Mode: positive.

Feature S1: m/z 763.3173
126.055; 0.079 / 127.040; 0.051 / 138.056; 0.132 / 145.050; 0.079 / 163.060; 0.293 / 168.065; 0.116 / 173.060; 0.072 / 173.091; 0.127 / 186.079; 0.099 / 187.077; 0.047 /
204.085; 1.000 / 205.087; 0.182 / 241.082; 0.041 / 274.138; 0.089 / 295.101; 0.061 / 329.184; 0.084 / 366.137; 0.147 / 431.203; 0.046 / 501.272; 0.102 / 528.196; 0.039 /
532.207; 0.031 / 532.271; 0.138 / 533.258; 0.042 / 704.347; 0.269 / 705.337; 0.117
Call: Low-mass fragments fit 173.091 C7H13N2O3+, 126.055 C6H8NO2+. It comes off at 153 s.

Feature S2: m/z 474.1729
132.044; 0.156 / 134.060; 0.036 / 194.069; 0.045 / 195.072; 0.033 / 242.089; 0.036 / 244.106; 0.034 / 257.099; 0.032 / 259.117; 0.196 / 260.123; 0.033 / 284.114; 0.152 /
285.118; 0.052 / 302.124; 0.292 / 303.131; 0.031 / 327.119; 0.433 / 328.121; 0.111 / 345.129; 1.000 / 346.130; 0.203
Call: Likely Folinic acid, Nc1nc(=O)c2c([nH]1)NCC(CNc1ccc(C(=O)NC(CCC(=O)O)C(=O)O)cc1)N2C=O (C20H23N7O7, [M+H]+). Estimated probability 0.75. It comes off at 159 s.
Possible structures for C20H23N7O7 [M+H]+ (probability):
  Folinic acid, Nc1nc(=O)c2c([nH]1)NCC(CNc1ccc(C(=O)NC(CCC(=O)O)C(=O)O)cc1)N2C=O 75%
  CN1C(=O)c2nc(N)nc(=O)n2CC1CNc1ccc(C(=O)NC(CCC(=O)O)C(=O)O)cc1 5%
  10-Formyltetrahydrofolate, Nc1nc2c(c(=O)[nH]1)NC(CN(C=O)c1ccc(C(=O)NC(CCC(=O)O)C(=O)O)cc1)CN2 3%
  other 17%
Annotated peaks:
  m/z 132.044 C8H6NO+
  m/z 284.114 C14H14N5O2+
  m/z 345.129 C15H17N6O4+

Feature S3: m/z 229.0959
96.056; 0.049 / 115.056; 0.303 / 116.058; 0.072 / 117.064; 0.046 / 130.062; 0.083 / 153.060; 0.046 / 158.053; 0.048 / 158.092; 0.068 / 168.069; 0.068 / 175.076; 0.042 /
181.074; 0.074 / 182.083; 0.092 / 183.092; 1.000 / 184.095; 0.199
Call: Ion formula probably C13H13N2O2+. This spectrum alone may not be enough to confirm it. Estimated probability 0.57. It comes off at 189 s.
Possible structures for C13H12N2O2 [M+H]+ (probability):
  CC1=NC(C(=O)O)Cc2c1[nH]c1ccccc21 38%
  other 62%
Annotated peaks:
  m/z 183.092 C12H11N2+ (CH2O2 lost)

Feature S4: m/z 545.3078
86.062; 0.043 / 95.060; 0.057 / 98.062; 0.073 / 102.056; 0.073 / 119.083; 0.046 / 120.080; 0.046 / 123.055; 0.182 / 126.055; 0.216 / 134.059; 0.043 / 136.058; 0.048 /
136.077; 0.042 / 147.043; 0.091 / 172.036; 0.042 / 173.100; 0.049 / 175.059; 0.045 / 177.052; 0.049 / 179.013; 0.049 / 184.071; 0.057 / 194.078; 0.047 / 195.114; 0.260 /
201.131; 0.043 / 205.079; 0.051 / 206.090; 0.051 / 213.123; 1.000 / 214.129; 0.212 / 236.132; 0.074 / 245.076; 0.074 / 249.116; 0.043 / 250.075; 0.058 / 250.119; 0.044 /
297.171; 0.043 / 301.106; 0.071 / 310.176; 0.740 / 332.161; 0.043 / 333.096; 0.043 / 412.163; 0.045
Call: Ion C27H41N6O6+, likely [M+H]+ of C27H40N6O6; structure open. A better scan would help confirm this. Estimated probability 0.73. It comes off at 195 s.
Annotated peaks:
  m/z 95.060 C5H7N2+
  m/z 120.080 C8H10N+
  m/z 123.055 C6H7N2O+
  m/z 126.055 C6H8NO2+
  m/z 147.043 C9H7O2+
  m/z 177.052 C6H5N6O+
  m/z 184.071 C7H10N3O3+
  m/z 213.123 C10H17N2O3+
  m/z 250.119 C12H16N3O3+
  m/z 297.171 C17H21N4O+
  m/z 301.106 C17H17O5+
  m/z 310.176 C15H24N3O4+

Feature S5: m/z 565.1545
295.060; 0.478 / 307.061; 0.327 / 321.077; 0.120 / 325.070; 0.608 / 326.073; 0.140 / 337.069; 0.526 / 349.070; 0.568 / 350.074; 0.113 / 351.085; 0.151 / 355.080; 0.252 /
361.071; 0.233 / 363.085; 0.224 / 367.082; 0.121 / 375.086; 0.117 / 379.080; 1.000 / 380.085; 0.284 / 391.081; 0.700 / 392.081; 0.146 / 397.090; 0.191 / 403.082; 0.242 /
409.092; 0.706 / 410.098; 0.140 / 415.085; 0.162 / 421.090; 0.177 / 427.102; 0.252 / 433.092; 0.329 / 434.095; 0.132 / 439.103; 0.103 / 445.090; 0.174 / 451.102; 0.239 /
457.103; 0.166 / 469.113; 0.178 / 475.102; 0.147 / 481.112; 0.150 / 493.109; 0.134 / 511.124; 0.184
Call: Composition C26H29O14+; not identified further. Estimated probability 1.00. It comes off at 201 s.
Annotated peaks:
  m/z 295.060 C17H11O5+
  m/z 307.061 C18H11O5+
  m/z 321.077 C19H13O5+
  m/z 325.070 C18H13O6+
  m/z 337.069 C19H13O6+
  m/z 351.085 C20H15O6+
  m/z 355.080 C19H15O7+
  m/z 367.082 C20H15O7+
  m/z 397.090 C21H17O8+
  m/z 403.082 C23H15O7+
  m/z 410.098 C22H18O8+•
  m/z 415.085 C17H19O12+
  m/z 421.090 C23H17O8+
  m/z 427.102 C22H19O9+
  m/z 433.092 C24H17O8+
  m/z 439.103 C23H19O9+
  m/z 445.090 C25H17O8+
  m/z 451.102 C24H19O9+
  m/z 469.113 C24H21O10+ (C2H8O4 lost)
  m/z 475.102 C26H19O9+ (H10O5 lost)
  m/z 481.112 C25H21O10+ (CH8O4 lost)
  m/z 493.109 C26H21O10+ (H8O4 lost)
  m/z 511.124 C26H23O11+ (3 H2O lost)

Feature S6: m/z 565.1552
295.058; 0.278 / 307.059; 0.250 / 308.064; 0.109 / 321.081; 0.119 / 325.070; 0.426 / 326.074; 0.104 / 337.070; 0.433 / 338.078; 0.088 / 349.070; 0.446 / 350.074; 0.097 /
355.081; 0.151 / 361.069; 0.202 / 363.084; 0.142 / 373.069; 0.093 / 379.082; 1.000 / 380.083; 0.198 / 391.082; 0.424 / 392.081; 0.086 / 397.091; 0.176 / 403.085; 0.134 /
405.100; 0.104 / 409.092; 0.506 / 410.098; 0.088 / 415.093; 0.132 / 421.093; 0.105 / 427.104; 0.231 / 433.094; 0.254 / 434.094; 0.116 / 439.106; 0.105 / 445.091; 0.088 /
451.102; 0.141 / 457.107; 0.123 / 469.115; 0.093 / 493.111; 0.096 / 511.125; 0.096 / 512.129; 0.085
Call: Composition C26H29O14+; not identified further. Much of the strong signal is not assigned to this ion. It comes off at 202 s.

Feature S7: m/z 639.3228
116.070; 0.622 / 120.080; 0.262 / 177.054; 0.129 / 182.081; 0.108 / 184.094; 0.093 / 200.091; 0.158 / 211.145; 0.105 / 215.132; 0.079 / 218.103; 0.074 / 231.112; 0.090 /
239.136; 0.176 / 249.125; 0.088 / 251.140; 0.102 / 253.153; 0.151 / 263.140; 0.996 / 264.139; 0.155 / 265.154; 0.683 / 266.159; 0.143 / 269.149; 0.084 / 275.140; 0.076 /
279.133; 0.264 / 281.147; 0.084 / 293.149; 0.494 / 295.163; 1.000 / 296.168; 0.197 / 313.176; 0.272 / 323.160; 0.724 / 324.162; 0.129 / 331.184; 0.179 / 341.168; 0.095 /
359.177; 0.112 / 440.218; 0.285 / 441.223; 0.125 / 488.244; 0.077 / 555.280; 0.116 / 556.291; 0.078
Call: Ion C30H47N4O11+, likely [M+H]+ of C30H46N4O11; structure open. Estimated probability 0.70. It comes off at 212 s.
Possible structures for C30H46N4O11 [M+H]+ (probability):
  CC(C)CC(NC(=O)C(NCC(=O)C(O)C(O)C(O)CO)C(C)O)C(=O)NC(Cc1ccccc1)C(=O)N1CCCC1C(=O)O (in silico) 11%
  CCC(C)C(NC(=O)C(NCC(=O)C(O)C(O)C(O)CO)C(C)O)C(=O)NC(Cc1ccccc1)C(=O)N1CCCC1C(=O)O (in silico) 6%
  other 83%
Annotated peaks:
  m/z 116.070 C5H10NO2+
  m/z 120.080 C8H10N+
  m/z 177.054 C10H9O3+
  m/z 182.081 C9H12NO3+
  m/z 200.091 C9H14NO4+
  m/z 211.145 C11H19N2O2+
  m/z 218.103 C9H16NO5+
  m/z 231.112 C13H15N2O2+
  m/z 239.136 C7H19N4O5+
  m/z 251.140 C16H17N3+•
  m/z 253.153 C13H21N2O3+
  m/z 263.140 C14H19N2O3+
  m/z 264.139 C18H18NO+
  m/z 265.154 C14H21N2O3+
  m/z 269.149 C13H21N2O4+
  m/z 275.140 C15H19N2O3+
  m/z 279.133 C14H19N2O4+
  m/z 293.149 C15H21N2O4+
  m/z 295.163 C15H23N2O4+
  m/z 313.176 C15H25N2O5+
  m/z 323.160 C16H23N2O5+
  m/z 331.184 C15H27N2O6+
  m/z 359.177 C11H27N4O9+
  m/z 440.218 C26H32O6+•

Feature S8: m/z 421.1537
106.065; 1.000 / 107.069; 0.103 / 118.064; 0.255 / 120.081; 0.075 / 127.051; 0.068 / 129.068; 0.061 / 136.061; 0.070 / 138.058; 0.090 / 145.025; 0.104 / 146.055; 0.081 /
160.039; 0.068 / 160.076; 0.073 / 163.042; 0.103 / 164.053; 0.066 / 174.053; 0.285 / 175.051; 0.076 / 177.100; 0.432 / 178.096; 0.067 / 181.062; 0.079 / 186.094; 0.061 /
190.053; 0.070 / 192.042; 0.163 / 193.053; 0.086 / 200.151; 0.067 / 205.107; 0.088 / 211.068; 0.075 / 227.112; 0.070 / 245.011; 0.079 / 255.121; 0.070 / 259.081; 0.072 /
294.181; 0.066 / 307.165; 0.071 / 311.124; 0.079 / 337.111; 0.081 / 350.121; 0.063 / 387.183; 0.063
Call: [M+H]+ of C19H24N4O5S; a weak lead is CC(N)C(=O)NC(C(=O)NC1C(=O)N2C1SC(C)(C)C2C(=O)O)c1ccccc1 or something close to it. Estimated probability 0.50. It comes off at 214 s.
Possible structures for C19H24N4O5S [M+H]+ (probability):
  CC(N)C(=O)NC(C(=O)NC1C(=O)N2C1SC(C)(C)C2C(=O)O)c1ccccc1 40%
  other 60%
Annotated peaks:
  m/z 106.065 C7H8N+
  m/z 118.064 C8H8N+
  m/z 120.081 C8H10N+
  m/z 136.061 C4H10NO4+
  m/z 138.058 C4H12NO2S+
  m/z 145.025 C4H5N2O4+
  m/z 146.055 C4H8N3O3+
  m/z 160.039 C9H6NO2+
  m/z 160.076 C10H10NO+
  m/z 163.042 C6H11O3S+
  m/z 174.053 C8H6N4O+•
  m/z 186.094 C9H16NOS+
  m/z 190.053 C7H12NO3S+
  m/z 205.107 C9H17O5+
  m/z 227.112 C9H15N4O3+
  m/z 255.121 C17H19S+
  m/z 259.081 C12H11N4O3+
  m/z 307.165 C16H23N2O4+

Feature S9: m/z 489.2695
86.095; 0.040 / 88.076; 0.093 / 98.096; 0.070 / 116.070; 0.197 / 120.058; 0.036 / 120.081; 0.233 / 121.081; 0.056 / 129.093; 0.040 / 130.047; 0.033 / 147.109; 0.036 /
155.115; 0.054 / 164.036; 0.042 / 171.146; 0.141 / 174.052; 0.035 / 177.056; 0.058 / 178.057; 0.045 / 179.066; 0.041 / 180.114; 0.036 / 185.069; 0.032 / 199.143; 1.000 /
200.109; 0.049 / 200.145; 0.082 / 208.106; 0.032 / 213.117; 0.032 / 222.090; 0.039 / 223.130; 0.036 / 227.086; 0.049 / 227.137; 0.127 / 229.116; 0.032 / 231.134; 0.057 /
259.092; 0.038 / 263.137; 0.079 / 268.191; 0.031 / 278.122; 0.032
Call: Ion formula probably C25H37N4O6+. Estimated probability 0.77. It comes off at 216 s.
Annotated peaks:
  m/z 88.076 C4H10NO+
  m/z 98.096 C6H12N+
  m/z 116.070 C5H10NO2+
  m/z 120.081 C8H10N+
  m/z 179.066 C5H11N2O5+
  m/z 199.143 C10H19N2O2+
  m/z 227.086 C18H11+
  m/z 231.134 C10H19N2O4+

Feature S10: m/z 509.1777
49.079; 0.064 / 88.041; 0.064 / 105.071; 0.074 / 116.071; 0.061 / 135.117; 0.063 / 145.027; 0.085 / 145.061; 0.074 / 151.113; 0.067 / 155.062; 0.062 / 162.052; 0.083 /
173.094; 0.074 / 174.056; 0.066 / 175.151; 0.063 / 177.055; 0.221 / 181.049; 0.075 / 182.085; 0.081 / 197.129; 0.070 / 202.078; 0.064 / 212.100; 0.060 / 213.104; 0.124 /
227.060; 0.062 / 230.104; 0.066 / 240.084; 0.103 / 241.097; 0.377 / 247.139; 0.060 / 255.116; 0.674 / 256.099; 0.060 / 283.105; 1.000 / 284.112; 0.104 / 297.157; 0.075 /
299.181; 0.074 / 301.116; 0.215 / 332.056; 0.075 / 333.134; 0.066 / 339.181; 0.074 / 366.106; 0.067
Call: Low-mass fragments fit 135.117 C10H15+, 116.071 C5H10NO2+. It comes off at 234 s.

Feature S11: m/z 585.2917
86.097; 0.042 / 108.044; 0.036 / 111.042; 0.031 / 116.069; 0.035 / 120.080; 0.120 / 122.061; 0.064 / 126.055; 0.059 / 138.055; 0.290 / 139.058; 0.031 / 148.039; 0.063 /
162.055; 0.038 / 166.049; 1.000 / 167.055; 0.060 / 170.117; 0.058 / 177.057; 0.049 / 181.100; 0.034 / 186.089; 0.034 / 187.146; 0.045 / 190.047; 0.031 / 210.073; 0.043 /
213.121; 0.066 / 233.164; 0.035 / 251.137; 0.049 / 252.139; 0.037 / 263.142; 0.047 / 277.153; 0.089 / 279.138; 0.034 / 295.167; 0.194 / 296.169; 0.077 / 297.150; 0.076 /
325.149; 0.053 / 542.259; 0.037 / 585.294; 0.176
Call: Low-mass fragments fit 138.055 C7H8NO2+, 126.055 C6H8NO2+, 120.080 C8H10N+. It comes off at 241 s.

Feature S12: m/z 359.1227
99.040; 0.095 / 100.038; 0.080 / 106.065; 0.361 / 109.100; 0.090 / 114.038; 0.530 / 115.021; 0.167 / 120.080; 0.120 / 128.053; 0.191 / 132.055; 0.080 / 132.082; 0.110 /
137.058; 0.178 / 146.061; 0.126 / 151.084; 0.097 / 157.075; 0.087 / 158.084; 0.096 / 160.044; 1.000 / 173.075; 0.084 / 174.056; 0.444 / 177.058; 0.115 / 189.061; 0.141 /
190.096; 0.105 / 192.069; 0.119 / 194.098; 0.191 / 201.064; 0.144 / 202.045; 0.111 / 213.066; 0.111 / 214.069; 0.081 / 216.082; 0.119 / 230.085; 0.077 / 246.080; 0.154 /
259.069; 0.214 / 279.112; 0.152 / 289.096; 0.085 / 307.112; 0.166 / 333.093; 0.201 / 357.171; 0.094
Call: Losses from the precursor: C6H10O4 to 213.066. Low-mass fragments fit 120.080 C8H10N+, 106.065 C7H8N+. It comes off at 241 s.

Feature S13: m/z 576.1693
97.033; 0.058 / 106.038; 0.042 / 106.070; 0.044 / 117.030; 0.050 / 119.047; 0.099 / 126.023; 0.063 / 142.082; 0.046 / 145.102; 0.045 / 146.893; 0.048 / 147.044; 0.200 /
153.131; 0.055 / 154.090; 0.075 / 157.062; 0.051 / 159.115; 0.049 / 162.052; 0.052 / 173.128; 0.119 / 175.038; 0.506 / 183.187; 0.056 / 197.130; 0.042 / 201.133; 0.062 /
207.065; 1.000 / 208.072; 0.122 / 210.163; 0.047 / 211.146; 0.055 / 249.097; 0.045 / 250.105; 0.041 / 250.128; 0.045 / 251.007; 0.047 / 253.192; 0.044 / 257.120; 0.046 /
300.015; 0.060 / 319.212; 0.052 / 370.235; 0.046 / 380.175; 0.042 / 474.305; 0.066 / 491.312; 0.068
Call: Ion formula probably C27H30NO13+. Estimated probability 0.72. It comes off at 247 s.
Annotated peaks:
  m/z 147.044 C9H7O2+
  m/z 175.038 C10H7O3+
  m/z 207.065 C11H11O4+
  m/z 208.072 C11H12O4+•
  m/z 249.097 C10H17O7+
  m/z 250.128 C10H20NO6+

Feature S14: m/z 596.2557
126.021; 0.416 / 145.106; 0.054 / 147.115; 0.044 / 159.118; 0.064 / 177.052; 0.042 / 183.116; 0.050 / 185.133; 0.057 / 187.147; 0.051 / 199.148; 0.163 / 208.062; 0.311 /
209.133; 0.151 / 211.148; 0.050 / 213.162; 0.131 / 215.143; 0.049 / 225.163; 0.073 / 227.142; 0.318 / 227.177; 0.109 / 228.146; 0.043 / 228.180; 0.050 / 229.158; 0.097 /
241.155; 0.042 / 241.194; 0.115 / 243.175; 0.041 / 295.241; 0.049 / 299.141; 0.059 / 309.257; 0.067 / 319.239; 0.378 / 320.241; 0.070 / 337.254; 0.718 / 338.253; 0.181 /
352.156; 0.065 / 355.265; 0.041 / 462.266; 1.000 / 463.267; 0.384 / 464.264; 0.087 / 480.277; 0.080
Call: [M+H]+ of C26H45NO10S2; a weak lead is 3-Sulfocholyltaurine, CC(CCC(=O)NCCS(=O)(=O)O)C1CCC2C3C(O)CC4CC(OS(=O)(=O)O)CCC4(C)C3CC(O)C12C or something close to it. Estimated probability 0.52. It comes off at 248 s.
Possible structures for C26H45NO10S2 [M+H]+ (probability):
  3-Sulfocholyltaurine, CC(CCC(=O)NCCS(=O)(=O)O)C1CCC2C3C(O)CC4CC(OS(=O)(=O)O)CCC4(C)C3CC(O)C12C 40%
  CC(CCC(=O)NCCS(=O)(=O)O)C1CCC2C3C(OS(=O)(=O)O)CC4CC(O)CCC4(C)C3CC(O)C12C 13%
  CC(CCC(=O)NCCS(=O)(=O)O)C1CCC2C3C(OS(=O)(=O)O)C(O)C4CC(O)CCC4(C)C3CCC12C 6%
  other 41%
Annotated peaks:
  m/z 126.021 C2H8NO3S+
  m/z 183.116 C14H15+
  m/z 185.133 C14H17+
  m/z 199.148 C15H19+
  m/z 209.133 C16H17+
  m/z 211.148 C16H19+
  m/z 213.162 C16H21+
  m/z 215.143 C15H19O+
  m/z 225.163 C17H21+
  m/z 227.142 C16H19O+
  m/z 229.158 C16H21O+
  m/z 241.194 C18H25+
  m/z 295.241 C22H31+
  m/z 299.141 C22H19O+
  m/z 309.257 C23H33+
  m/z 338.253 C16H36NO6+
  m/z 352.156 C18H26NO4S+
  m/z 355.265 C21H39O2S+
  m/z 462.266 C22H40NO9+
  m/z 480.277 C22H42NO10+

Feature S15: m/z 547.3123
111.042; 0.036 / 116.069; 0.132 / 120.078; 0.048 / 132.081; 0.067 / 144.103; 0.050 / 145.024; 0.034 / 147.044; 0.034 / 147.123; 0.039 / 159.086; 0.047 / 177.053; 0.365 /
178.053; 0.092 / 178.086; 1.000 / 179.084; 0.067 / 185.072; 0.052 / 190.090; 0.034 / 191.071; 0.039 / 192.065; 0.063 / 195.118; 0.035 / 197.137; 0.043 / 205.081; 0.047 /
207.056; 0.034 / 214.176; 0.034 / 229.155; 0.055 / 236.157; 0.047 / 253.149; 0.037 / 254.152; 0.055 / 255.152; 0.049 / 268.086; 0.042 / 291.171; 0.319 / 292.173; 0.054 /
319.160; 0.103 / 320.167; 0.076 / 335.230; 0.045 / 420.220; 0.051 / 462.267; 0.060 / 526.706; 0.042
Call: Ion C28H43N4O7+, likely [M+H]+ of C28H42N4O7; structure open. Estimated probability 0.73. It comes off at 248 s.
Annotated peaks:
  m/z 132.081 C9H10N+
  m/z 177.053 C8H7N3O2+•
  m/z 178.086 C10H12NO2+
  m/z 179.084 C14H11+
  m/z 192.065 C10H10NO3+
  m/z 205.081 C7H13N2O5+
  m/z 229.155 C11H21N2O3+
  m/z 268.086 C18H10N3+
  m/z 291.171 C16H23N2O3+
  m/z 319.160 C12H23N4O6+

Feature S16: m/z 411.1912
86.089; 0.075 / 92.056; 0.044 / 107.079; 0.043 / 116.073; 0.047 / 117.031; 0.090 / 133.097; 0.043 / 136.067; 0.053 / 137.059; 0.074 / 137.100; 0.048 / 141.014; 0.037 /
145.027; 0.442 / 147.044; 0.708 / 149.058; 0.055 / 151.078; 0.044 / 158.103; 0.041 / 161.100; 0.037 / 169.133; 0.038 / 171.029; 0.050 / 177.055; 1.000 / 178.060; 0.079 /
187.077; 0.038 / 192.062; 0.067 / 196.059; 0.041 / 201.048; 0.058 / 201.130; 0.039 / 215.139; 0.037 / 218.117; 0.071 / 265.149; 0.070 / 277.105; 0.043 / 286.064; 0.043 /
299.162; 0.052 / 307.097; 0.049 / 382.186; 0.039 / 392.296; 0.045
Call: Composition C23H27N2O5+; not identified further. A better scan would help confirm this. It comes off at 254 s.

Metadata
Organism or sample type: Mus musculus
Instrument: maXis
Preparation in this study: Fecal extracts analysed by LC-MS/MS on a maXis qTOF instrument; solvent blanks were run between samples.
Sample: method: maXis qTOF, LC-MS/MS; time: week 2, t=0; material: feces; treatment: antibiotics (ampicillin, vancomycin, neomycin, metronidazole) and bile acid gavage
Dataset: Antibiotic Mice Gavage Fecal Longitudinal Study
